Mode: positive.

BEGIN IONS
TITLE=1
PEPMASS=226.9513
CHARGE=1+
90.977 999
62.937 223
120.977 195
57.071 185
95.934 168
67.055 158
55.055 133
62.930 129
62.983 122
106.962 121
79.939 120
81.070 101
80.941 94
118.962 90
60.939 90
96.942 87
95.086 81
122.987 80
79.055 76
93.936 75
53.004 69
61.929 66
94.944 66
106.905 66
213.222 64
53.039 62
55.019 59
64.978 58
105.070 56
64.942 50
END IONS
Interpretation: Likely inorganic or metal-containing ion. Estimated probability 0.65. It comes off at 1049 s.

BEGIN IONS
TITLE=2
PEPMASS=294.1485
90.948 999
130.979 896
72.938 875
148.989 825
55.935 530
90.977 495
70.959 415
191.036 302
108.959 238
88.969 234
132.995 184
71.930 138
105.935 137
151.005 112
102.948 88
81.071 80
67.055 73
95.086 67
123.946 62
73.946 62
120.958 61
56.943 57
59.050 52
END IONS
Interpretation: Reads as iron adduct ion (FeC13H29NONa+). Estimated probability 0.71. It comes off at 1050 s.

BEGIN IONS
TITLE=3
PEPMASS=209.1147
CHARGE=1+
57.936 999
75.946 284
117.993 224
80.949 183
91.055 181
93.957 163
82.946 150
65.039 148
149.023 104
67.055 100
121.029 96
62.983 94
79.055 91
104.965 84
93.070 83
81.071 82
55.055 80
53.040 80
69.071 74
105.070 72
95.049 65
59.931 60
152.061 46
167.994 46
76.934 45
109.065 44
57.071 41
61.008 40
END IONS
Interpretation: Likely formula C10H18O3 ([M+Na]+, ion C10H18NaO3+). Much of the strong signal is not assigned to this ion. It comes off at 1050 s.

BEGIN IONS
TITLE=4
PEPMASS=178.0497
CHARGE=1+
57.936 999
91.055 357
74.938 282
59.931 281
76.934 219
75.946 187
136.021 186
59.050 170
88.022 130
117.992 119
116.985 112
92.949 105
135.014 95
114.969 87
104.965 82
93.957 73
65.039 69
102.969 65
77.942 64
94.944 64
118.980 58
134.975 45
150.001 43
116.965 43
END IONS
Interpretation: By mass alone: 91.055 C7H7+, 65.039 C5H5+. Commonly read as 91.055 (benzyl or tropylium), though other structures fit. It comes off at 1053 s.

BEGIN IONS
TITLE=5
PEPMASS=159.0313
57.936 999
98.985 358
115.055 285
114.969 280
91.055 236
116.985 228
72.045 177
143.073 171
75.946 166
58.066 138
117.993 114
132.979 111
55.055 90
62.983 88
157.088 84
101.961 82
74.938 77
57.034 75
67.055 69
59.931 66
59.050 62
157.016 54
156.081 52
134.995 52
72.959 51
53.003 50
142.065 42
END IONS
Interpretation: Reads as nickel adduct ion (NiC6H13O+). Estimated probability 0.63. It comes off at 1056 s.

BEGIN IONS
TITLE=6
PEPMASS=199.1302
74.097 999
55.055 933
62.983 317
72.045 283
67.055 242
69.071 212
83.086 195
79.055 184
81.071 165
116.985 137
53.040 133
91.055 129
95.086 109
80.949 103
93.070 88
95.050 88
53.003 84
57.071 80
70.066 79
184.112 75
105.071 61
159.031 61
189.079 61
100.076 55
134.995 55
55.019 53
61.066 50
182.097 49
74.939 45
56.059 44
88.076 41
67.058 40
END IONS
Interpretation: Tentative composition C9H20NaO3+. Estimated probability 0.54. It comes off at 1058 s.
Annotated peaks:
53.040 C4H5+
55.019 C3H3O+
55.055 C4H7+
57.071 C4H9+
61.066 C3H9O+
67.055 C5H7+
69.071 C5H9+
79.055 C6H7+
81.071 C6H9+
83.086 C6H11+
93.070 C7H9+
95.086 C7H11+

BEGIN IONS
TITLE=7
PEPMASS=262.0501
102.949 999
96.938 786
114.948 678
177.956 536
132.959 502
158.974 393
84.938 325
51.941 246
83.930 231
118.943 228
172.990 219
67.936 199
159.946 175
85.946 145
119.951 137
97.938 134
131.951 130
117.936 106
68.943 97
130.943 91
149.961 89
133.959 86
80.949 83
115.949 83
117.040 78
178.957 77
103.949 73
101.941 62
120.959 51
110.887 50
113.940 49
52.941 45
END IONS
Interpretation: Likely inorganic or metal-containing ion. Estimated probability 0.80. It comes off at 1058 s.

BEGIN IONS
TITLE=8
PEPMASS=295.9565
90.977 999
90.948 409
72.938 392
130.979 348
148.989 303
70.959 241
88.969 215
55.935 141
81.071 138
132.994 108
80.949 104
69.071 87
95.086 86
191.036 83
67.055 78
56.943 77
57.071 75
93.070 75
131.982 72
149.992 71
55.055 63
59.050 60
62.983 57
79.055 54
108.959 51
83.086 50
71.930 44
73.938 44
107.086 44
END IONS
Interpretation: Reads as iron adduct ion (FeC5H8N2O9+). Estimated probability 0.72. It comes off at 1062 s.

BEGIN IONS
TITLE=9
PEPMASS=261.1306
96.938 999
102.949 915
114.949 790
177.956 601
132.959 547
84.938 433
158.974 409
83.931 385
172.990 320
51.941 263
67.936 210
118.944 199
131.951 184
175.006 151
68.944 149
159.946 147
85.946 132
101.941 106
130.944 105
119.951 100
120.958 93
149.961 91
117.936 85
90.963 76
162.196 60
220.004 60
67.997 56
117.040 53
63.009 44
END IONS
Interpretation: Likely inorganic or metal-containing ion. Estimated probability 0.80. It comes off at 1063 s.

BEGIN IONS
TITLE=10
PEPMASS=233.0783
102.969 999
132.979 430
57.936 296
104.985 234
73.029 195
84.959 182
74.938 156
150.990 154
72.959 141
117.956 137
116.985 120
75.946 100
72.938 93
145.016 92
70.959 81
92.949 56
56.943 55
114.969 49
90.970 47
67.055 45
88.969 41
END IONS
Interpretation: Tentative composition C11H14NaO4+. The call may need more than this one scan. Much of the strong signal is not assigned to this ion. It comes off at 1064 s.

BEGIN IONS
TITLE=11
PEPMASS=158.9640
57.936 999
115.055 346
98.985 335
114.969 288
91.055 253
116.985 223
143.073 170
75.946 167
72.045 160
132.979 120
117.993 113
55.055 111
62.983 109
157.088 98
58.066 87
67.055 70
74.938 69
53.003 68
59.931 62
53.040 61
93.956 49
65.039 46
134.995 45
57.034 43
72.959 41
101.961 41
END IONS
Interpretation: Not annotated. It comes off at 1065 s.

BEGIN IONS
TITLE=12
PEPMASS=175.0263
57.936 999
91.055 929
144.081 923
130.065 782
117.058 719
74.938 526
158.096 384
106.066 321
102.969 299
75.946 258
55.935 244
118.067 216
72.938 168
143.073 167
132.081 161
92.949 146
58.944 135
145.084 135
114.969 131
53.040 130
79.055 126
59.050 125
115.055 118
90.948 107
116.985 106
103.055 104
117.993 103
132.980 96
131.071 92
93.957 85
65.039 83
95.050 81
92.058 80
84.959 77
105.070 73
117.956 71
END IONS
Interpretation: By mass alone: 95.050 C6H7O+, 65.039 C5H5+, 59.050 C3H7O+. It comes off at 1066 s.

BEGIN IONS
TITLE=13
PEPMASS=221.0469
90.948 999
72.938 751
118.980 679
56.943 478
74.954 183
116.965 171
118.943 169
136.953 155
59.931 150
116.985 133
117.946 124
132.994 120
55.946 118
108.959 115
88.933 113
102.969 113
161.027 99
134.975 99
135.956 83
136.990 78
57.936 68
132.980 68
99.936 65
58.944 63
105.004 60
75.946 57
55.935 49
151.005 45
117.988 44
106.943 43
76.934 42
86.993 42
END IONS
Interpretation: Likely inorganic or metal-containing ion. Estimated probability 0.80. It comes off at 1066 s.

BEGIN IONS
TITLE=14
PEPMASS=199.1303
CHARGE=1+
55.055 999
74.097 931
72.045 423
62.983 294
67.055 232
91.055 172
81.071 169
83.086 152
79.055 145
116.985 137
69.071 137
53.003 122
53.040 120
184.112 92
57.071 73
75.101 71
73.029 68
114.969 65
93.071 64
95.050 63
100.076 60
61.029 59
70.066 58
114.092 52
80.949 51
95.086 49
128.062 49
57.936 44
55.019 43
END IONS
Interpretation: Tentative composition C9H20NaO3+. It comes off at 1067 s.

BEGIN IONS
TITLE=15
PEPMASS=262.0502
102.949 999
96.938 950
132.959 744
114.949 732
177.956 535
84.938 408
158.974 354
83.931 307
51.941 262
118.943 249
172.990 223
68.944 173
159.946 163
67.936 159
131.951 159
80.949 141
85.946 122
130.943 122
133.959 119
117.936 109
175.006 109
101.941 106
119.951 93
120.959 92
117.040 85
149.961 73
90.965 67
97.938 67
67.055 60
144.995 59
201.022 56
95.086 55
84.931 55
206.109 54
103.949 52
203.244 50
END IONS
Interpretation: Likely inorganic or metal-containing ion. Estimated probability 0.80. It comes off at 1069 s.

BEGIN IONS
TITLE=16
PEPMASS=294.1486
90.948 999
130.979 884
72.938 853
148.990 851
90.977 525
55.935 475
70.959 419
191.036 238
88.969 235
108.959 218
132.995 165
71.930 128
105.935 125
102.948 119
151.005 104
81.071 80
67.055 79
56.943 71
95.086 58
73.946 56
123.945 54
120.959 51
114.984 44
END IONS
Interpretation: Reads as iron adduct ion (FeC13H29NONa+). Estimated probability 0.71. It comes off at 1069 s.

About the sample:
Organism or sample type: Desmonostoc muscorum
MS platform: Q Exactive Focus
Preparation in this study: SPE fractionation with n-hexane, ethyl acetate and methanol; analysed on a Q Exactive Focus.
Sample: material: cyanobacterial biomass extract; method: Q Exactive Focus; strain: LEGE 12446
Study: Desmonostoc muscorum LEGE 12446
